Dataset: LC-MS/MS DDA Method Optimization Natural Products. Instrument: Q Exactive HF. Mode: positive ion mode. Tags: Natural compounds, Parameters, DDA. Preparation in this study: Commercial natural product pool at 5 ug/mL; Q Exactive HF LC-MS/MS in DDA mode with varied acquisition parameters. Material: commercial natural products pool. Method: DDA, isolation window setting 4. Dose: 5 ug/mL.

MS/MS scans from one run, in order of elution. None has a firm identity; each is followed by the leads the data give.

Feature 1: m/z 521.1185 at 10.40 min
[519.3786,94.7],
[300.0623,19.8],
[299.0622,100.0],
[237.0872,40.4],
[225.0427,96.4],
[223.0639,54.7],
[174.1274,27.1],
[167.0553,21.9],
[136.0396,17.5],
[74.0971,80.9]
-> Not annotated.

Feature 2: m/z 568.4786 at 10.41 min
[226.9517,25.7],
[158.9643,23.4],
[90.9772,33.6],
[89.0602,7.0],
[74.0971,100.0],
[57.0707,11.0] [C4H9+]
-> Tentative composition C30H66NO8+. The call may need more than this one scan. Estimated probability 0.82.

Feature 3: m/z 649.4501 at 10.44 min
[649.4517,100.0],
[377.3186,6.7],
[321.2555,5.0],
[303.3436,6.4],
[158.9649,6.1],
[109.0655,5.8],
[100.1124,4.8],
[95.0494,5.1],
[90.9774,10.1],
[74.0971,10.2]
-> The ion is C32H66NaO11+. This ion alone may not settle the call.

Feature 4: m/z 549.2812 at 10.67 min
[547.3634,26.0],
[265.0820,27.4] [C12H13N2O5+],
[237.0873,100.0] [C11H13N2O4+],
[218.8275,19.1],
[164.0344,27.9] [C8H6NO3+],
[136.0395,36.1] [C7H6NO2+],
[74.0971,53.9] [C4H12N+],
[64.9780,11.7],
[59.0499,14.5] [C3H7O+],
[57.0706,11.6] [C4H9+]
-> Likely Antimycin A, CCCCCCC1C(=O)OC(C)C(NC(=O)c2cccc(NC=O)c2O)C(=O)OC(C)C1OC(=O)CC(C)C or a close isomer (C28H40N2O9, [M+H]+). Likely class: Benzene and substituted derivatives. Estimated probability 0.89.
Candidates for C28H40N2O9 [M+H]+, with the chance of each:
0.26 Antimycin A, CCCCCCC1C(=O)OC(C)C(NC(=O)c2cccc(NC=O)c2O)C(=O)OC(C)C1OC(=O)CC(C)C
0.22 Antimycin A1a, CCCCCCC1C(=O)OC(C)C(NC(=O)c2cccc(NC=O)c2O)C(=O)OC(C)C1OC(=O)C(C)CC
0.05 Antimycin A19, CCCCCC1C(=O)OC(C)C(NC(=O)c2cccc(NC=O)c2O)C(=O)OC(C)C1OC(=O)C(C)C(C)C
0.04 CCCCC1C(=O)OC(C)C(NC(=O)c2cccc(NC=O)c2O)C(=O)OC(C)C1OC1(CC(C)C)COC1
0.43 none of these

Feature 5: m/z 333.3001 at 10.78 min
[159.9980,20.2],
[151.0961,12.8] [C6H15O4+],
[133.0859,8.9],
[129.9879,14.4],
[89.0603,100.0],
[85.1016,16.1] [C6H13+],
[74.0969,11.9],
[71.0861,28.8] [C5H11+],
[62.9823,13.3],
[57.0706,39.6] [C4H9+]
-> Tentatively 2-[2-(2-tridecoxyethoxy)ethoxy]ethanol, CCCCCCCCCCCCCOCCOCCOCCO or a related isomer (C19H40O4, [M+H]+). Likely class: Organooxygen compounds. Estimated probability 0.56.
Candidates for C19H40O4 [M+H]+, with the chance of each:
0.56 2-[2-(2-tridecoxyethoxy)ethoxy]ethanol, CCCCCCCCCCCCCOCCOCCOCCO
0.44 none of these

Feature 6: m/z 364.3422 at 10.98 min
[151.0965,30.1] [C6H15O4+],
[133.0864,19.7],
[129.9880,7.2],
[90.9771,8.9],
[89.0603,100.0],
[85.1021,16.1] [C6H13+],
[74.0971,66.2],
[73.0292,7.1] [C3H5O2+],
[71.0862,25.8] [C5H11+],
[57.0707,25.5] [C4H9+]
-> Tentative composition C20H46NO4+. Estimated probability 0.80.

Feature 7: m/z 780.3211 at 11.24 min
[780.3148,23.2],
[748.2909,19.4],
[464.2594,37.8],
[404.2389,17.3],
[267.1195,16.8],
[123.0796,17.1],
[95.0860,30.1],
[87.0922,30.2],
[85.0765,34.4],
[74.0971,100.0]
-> Small ions: 95.0860 C7H11+, 87.0922 C4H11N2+, 85.0765 C4H9N2+.

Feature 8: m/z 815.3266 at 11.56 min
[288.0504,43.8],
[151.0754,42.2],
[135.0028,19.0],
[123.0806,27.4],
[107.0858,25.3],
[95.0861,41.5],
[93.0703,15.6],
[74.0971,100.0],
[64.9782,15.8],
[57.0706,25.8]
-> Small ions: 123.0806 C8H11O+, 107.0858 C8H11+, 95.0861 C7H11+, 93.0703 C7H9+.

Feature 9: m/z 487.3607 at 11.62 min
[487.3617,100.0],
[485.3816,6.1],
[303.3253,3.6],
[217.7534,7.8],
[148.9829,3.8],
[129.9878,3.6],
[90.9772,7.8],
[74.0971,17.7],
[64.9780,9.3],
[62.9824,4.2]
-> Not annotated.

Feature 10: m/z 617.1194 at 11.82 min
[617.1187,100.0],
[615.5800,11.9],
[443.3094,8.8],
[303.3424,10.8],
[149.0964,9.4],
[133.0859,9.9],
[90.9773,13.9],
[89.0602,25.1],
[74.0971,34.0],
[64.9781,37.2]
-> Small ions: 149.0964 C10H13O+, 133.0859 C6H13O3+, 89.0602 C4H9O2+. Often a marker: 133.0859 (polyethylene glycol unit), 89.0602 (polyethylene glycol unit); isomers are possible.

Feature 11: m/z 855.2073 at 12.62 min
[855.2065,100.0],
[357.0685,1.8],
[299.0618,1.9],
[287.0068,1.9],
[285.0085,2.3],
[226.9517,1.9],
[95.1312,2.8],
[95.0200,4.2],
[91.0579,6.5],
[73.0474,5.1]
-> Unassigned.

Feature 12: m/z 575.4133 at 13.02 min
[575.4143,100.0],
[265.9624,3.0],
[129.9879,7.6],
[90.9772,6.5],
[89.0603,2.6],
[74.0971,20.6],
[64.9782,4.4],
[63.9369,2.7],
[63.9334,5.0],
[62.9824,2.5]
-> Small ions: 89.0603 C4H9O2+.

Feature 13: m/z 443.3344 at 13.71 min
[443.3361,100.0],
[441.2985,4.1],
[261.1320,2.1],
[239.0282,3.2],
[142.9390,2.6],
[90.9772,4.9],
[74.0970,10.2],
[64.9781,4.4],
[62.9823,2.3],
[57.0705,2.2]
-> Tentative composition C23H48NaO6+.

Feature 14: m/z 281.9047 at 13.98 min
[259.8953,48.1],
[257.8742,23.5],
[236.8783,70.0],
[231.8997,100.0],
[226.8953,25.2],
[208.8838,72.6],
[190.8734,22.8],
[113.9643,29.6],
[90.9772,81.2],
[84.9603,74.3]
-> Reads as inorganic or metal-containing ion. Estimated probability 0.65.

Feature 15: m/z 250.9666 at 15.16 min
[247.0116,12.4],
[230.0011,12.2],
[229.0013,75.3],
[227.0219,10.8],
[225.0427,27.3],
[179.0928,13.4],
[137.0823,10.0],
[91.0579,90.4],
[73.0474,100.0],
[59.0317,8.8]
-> Reads as metal adduct ion. Estimated probability 0.92.

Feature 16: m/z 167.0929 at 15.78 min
[165.1223,7.9],
[127.1233,25.5],
[125.0824,100.0] [C5H9N4+],
[125.0712,46.4] [C6H9N2O+],
[124.0953,5.8],
[123.0920,12.0],
[111.0670,6.9] [C4H7N4+],
[84.0449,6.8] [C4H6NO+],
[72.0451,8.9] [C3H6NO+],
[56.0502,4.7] [C3H6N+]
-> Ion C7H11N4O+, likely [M+H]+ of C7H10N4O; structure open. Estimated probability 0.72.

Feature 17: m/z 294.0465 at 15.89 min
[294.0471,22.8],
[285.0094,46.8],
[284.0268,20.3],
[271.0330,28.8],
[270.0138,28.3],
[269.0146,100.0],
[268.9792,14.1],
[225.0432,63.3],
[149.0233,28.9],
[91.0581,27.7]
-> No confident match or formula.
